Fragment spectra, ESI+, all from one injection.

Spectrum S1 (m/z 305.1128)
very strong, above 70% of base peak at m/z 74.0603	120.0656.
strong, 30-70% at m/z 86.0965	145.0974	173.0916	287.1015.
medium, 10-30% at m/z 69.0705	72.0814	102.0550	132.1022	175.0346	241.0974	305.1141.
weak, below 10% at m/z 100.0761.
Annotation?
Best ion formula, uncertain: C15H17N2O5+. A better scan would help confirm this. Eluted at 64 s.
Peak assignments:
305.1141 precursor
287.1015 C15H15N2O4+ (loss of H2O)
241.0974 C14H13N2O2+ (loss of CH2O2 + H2O)
175.0346 C5H7N2O5+
173.0916 C7H13N2O3+
120.0656 C4H10NO3+
102.0550 C4H8NO2+
100.0761 C5H10NO+
86.0965 C5H12N+
74.0603 C3H8NO+
72.0814 C4H10N+
69.0705 C5H9+

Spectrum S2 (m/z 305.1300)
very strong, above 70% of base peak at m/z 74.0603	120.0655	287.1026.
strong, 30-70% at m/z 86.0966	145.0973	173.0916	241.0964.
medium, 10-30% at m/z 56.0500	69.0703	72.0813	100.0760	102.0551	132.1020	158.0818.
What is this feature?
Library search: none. Formula: undetermined. Fragments with one fitting formula: 158.0818 C7H12NO3+, 145.0973 C6H13N2O2+, 120.0655 C4H10NO3+, 102.0551 C4H8NO2+, 86.0966 C5H12N+, 74.0603 C3H8NO+, 72.0813 C4H10N+, 69.0703 C5H9+, 56.0500 C3H6N+. Eluted at 65 s.

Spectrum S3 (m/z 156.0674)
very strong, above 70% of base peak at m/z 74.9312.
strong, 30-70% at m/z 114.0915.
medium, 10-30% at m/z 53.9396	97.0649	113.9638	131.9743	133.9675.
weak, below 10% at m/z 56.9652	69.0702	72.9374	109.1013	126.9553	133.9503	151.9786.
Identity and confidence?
Best ion formula, uncertain: C7H10NO3+. Some main peaks are unassigned, so the spectrum may be mixed. Eluted at 65 s.

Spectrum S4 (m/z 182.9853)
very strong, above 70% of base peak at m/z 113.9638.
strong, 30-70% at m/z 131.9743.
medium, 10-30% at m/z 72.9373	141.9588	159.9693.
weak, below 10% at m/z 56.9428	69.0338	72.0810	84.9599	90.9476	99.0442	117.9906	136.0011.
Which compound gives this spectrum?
Likely inorganic or metal-containing ion. Eluted at 66 s.

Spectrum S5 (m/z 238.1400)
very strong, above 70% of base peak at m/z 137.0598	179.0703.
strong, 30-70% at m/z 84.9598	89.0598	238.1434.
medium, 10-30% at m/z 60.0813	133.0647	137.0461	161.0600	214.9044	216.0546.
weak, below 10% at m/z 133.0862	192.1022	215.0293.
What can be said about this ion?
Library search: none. Formula: undetermined. Fragments with one fitting formula: 89.0598 C4H9O2+, 60.0813 C3H10N+. Eluted at 66 s.

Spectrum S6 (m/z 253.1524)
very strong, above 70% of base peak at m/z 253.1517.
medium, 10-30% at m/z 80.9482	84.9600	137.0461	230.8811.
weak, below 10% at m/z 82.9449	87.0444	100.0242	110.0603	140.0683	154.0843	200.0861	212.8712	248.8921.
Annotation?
Best ion formula, uncertain: C11H22N2NaO3+. A better scan would help confirm this. Eluted at 67 s.

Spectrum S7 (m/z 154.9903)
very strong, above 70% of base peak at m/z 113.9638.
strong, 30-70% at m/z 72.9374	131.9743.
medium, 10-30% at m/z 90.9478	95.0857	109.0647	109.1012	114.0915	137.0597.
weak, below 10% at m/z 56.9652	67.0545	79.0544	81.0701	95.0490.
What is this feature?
Likely inorganic or metal-containing ion. Eluted at 67 s.

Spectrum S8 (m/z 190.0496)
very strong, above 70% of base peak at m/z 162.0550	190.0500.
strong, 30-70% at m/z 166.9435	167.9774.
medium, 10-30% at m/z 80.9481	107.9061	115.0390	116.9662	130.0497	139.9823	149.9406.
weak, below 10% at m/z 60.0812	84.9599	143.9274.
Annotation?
[M+H]+ of C10H7NO3; best candidate, uncertain: Kynurenic acid, O=C(O)c1cc(=O)c2ccccc2[nH]1. Eluted at 68 s.

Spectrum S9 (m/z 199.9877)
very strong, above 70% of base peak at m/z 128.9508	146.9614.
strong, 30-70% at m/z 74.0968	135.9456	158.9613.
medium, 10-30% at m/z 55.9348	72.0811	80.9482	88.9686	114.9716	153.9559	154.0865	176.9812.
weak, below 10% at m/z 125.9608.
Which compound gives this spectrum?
Likely inorganic or metal-containing ion. Eluted at 68 s.

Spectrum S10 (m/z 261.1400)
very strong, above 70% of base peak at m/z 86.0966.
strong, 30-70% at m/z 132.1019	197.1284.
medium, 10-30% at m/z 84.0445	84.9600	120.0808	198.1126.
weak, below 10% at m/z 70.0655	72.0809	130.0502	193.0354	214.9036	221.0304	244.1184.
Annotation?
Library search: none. Formula: undetermined. Fragments with one fitting formula: 86.0966 C5H12N+, 84.0445 C4H6NO+, 70.0655 C4H8N+. Eluted at 69 s.

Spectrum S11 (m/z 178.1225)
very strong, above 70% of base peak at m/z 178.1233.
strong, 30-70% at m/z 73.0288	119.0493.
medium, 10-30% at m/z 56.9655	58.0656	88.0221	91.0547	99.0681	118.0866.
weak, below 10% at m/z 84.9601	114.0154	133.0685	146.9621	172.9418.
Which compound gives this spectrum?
Best ion formula, uncertain: C11H16NO+. Eluted at 69 s.
Chance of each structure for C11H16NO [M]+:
0.25 trimethyl(phenacyl)azanium, C[N+](C)(C)CC(=O)c1ccccc1
0.20 (2-formylphenyl)methyl-trimethylazanium, C[N+](C)(C)Cc1ccccc1C=O
0.05 (3-formylphenyl)methyl-trimethylazanium, C[N+](C)(C)Cc1cccc(C=O)c1
0.05 (4-formylphenyl)methyl-trimethylazanium, C[N+](C)(C)Cc1ccc(C=O)cc1
0.45 not listed
Peak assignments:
178.1233 precursor
119.0493 C8H7O+ (loss of C3H9N)
91.0547 C7H7+ (loss of C4H9NO)
58.0656 C3H8N+

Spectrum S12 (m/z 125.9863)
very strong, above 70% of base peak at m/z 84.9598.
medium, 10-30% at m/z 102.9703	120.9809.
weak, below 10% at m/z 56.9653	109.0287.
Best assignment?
Likely calcium adduct ion: CaC3H4NO2+. Eluted at 70 s.

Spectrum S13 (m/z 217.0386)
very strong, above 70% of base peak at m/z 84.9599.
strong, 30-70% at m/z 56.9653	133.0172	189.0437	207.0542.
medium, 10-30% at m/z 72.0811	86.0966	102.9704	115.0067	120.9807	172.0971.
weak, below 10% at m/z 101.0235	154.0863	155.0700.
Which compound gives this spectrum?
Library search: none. Formula: undetermined. Losses from the precursor: CO to 189.0437. Fragments with one fitting formula: 101.0235 C4H5O3+. Eluted at 70 s.

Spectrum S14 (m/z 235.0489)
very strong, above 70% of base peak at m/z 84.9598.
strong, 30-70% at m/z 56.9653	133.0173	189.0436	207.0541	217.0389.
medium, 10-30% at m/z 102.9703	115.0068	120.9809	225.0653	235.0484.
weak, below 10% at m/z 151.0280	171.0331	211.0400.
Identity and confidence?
Likely calcium adduct ion: CaC7H15O6+. Eluted at 71 s.

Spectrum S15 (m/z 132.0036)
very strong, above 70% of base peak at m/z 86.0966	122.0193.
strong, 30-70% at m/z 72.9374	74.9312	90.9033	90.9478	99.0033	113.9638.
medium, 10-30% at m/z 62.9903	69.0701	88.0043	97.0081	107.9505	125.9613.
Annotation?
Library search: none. Formula: undetermined. Eluted at 72 s.

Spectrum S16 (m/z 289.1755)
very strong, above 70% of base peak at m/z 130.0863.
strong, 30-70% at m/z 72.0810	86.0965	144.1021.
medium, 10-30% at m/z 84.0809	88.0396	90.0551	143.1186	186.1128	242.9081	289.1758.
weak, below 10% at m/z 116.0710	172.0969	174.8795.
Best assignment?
C13H25N2O5+; most likely C13H24N2O5 as [M+H]+. No structure assigned. Eluted at 72 s.
Peak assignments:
289.1758 precursor
186.1128 C9H16NO3+
172.0969 C8H14NO3+
144.1021 C7H14NO2+
143.1186 C7H15N2O+
130.0863 C6H12NO2+
116.0710 C5H10NO2+
90.0551 C3H8NO2+
88.0396 C3H6NO2+
86.0965 C5H12N+
84.0809 C5H10N+
72.0810 C4H10N+

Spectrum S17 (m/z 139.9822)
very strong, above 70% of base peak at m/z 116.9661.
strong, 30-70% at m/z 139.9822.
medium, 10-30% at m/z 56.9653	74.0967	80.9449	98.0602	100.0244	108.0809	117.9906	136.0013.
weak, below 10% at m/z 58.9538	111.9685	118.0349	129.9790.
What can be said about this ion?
Likely inorganic or metal-containing ion. A better scan would help confirm this. Eluted at 73 s.

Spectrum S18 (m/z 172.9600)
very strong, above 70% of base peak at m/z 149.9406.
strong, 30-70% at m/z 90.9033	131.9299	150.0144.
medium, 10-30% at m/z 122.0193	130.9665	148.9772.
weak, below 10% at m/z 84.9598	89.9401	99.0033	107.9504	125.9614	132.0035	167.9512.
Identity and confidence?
Likely inorganic or metal-containing ion. Eluted at 74 s.

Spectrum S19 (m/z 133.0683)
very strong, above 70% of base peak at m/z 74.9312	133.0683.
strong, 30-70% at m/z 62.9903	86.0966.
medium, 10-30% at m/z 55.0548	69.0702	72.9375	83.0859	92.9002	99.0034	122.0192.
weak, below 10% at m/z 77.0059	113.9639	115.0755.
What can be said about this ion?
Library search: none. Formula: undetermined. Fragments with one fitting formula: 83.0859 C6H11+, 69.0702 C5H9+, 55.0548 C4H7+. Eluted at 75 s.

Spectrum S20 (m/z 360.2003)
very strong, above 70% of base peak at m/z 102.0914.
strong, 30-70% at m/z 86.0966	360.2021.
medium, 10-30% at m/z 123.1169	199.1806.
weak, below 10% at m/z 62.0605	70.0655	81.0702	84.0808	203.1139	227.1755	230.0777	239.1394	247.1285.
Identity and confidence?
C17H30NO7+; most likely C17H29NO7 as [M+H]+. No structure assigned. A better scan would help confirm this. Eluted at 75 s.
Chance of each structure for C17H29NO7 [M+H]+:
0.11 CC1(C)CC(OC(=O)CC(CC(=O)O)C(=O)O)CC(C)(C)N1CCO (in silico)
0.89 not listed
Peak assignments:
360.2021 precursor
123.1169 C9H15+
102.0914 C5H12NO+
86.0966 C5H12N+
81.0702 C6H9+
70.0655 C4H8N+
62.0605 C2H8NO+

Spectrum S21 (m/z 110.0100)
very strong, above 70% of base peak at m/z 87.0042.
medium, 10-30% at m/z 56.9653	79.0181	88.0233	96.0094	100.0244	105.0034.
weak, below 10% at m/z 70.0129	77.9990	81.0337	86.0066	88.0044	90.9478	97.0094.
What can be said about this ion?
Likely magnesium adduct ion: MgC3H4NO2+. Eluted at 75 s.

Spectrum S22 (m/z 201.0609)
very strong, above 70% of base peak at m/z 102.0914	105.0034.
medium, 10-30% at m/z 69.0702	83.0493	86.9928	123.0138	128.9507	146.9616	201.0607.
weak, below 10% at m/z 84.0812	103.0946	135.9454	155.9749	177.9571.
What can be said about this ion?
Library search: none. Formula: undetermined. Losses from the precursor: C6H6 to 123.0138. Eluted at 76 s.

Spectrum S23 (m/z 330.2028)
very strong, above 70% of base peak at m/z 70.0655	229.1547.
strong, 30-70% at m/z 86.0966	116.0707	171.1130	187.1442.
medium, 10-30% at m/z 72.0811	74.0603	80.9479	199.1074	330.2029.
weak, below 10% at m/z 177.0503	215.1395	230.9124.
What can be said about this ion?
C15H28N3O5+; most likely C15H27N3O5 as [M+H]+. No structure assigned. Eluted at 77 s.
Chance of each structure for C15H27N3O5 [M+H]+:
0.18 Thr-Ile-Pro, CCC(C)C(NC(=O)C(N)C(C)O)C(=O)N1CCCC1C(=O)O
0.04 Thr-Pro-Ile, CCC(C)C(NC(=O)C1CCCN1C(=O)C(N)C(C)O)C(=O)O
0.78 not listed
Peak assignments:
330.2029 precursor
229.1547 C11H21N2O3+
215.1395 C10H19N2O3+
199.1074 C9H15N2O3+
187.1442 C9H19N2O2+
177.0503 C5H9N2O5+
171.1130 C8H15N2O2+
116.0707 C5H10NO2+
86.0966 C5H12N+
74.0603 C3H8NO+
72.0811 C4H10N+
70.0655 C4H8N+

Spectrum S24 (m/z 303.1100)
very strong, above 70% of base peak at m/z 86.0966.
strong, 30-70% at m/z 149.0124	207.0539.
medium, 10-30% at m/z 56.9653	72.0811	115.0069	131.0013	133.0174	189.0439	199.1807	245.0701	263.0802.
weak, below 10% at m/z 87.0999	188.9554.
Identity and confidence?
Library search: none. Formula: undetermined. Fragments with one fitting formula: 86.0966 C5H12N+, 72.0811 C4H10N+. Eluted at 77 s.

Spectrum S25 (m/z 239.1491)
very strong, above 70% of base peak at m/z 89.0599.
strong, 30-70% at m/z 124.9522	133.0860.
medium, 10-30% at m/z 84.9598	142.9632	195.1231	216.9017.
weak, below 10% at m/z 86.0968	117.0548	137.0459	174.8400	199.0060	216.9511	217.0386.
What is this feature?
[M+H]+ of C10H22O6; best candidate, uncertain: pentaethylene glycol, OCCOCCOCCOCCOCCO. Eluted at 77 s.
Chance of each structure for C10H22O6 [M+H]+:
0.52 pentaethylene glycol, OCCOCCOCCOCCOCCO
0.05 4-[2-[2-(2-hydroxyethoxy)ethoxy]ethoxy]butane-1,3-diol, OCCOCCOCCOCC(O)CCO
0.43 not listed
Peak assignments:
195.1231 C8H19O5+ (loss of C2H4O)
133.0860 C6H13O3+
117.0548 C5H9O3+
89.0599 C4H9O2+

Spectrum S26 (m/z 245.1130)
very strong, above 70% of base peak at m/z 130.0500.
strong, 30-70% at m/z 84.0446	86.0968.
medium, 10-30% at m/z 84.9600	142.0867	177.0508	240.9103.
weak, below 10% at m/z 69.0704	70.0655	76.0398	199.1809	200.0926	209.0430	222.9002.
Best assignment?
C10H17N2O5+; most likely C10H16N2O5 as [M+H]+. No structure assigned. Class: Carboxylic acids and derivatives. Eluted at 78 s.
Peak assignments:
200.0926 C9H14NO4+ (loss of CH3NO)
177.0508 C5H9N2O5+ (loss of C5H8)
142.0867 C7H12NO2+
130.0500 C5H8NO3+
86.0968 C5H12N+
84.0446 C4H6NO+
76.0398 C2H6NO2+
70.0655 C4H8N+
69.0704 C5H9+

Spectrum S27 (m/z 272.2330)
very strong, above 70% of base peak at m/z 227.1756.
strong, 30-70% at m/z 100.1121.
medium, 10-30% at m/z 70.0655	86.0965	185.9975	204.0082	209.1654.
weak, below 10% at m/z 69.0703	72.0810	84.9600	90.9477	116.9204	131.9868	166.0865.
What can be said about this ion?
C14H30N3O2+; most likely C14H29N3O2 as [M+H]+. No structure assigned. A better scan would help confirm this. Eluted at 78 s.
Chance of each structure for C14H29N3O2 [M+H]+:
0.13 CCCCC(=O)NCCCCNCCCNC(C)=O (in silico)
0.04 CCCCC(=O)NCCCNCCCCNC(C)=O (in silico)
0.83 not listed
Peak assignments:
227.1756 C12H23N2O2+ (loss of C2H7N)
209.1654 C12H21N2O+ (loss of C2H9NO)
100.1121 C6H14N+
86.0965 C5H12N+
72.0810 C4H10N+
70.0655 C4H8N+

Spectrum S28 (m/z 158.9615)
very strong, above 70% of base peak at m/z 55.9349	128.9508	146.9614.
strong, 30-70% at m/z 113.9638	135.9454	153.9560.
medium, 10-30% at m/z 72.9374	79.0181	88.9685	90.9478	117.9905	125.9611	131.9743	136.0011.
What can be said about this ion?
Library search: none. Formula: undetermined. Losses from the precursor: CH2O to 128.9508. Eluted at 79 s.

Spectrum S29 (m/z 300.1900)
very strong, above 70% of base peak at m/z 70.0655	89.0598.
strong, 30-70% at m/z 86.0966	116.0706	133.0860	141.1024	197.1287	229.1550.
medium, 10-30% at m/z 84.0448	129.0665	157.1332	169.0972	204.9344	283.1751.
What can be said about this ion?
Tentatively Ala-Pro-Ile, CCC(C)C(NC(=O)C1CCCN1C(=O)C(C)N)C(=O)O or a related isomer (C14H25N3O4, [M+H]+). Eluted at 79 s.
Chance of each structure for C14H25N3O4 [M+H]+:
0.12 Ala-Pro-Ile, CCC(C)C(NC(=O)C1CCCN1C(=O)C(C)N)C(=O)O
0.04 Ala-Pro-Leu, CC(C)CC(NC(=O)C1CCCN1C(=O)C(C)N)C(=O)O
0.84 not listed
Peak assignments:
229.1550 C11H21N2O3+ (loss of C3H5NO)
197.1287 C10H17N2O2+
169.0972 C8H13N2O2+
157.1332 C8H17N2O+
141.1024 C7H13N2O+
129.0665 C5H9N2O2+
116.0706 C5H10NO2+
86.0966 C5H12N+
84.0448 C4H6NO+
70.0655 C4H8N+

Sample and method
Source given for the study: environmental samples
Mass spectrometer: Q Exactive
Preparation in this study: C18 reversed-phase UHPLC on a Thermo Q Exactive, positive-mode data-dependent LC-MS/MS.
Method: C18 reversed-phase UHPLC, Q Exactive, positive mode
Project: EMP 500 Metabolomics
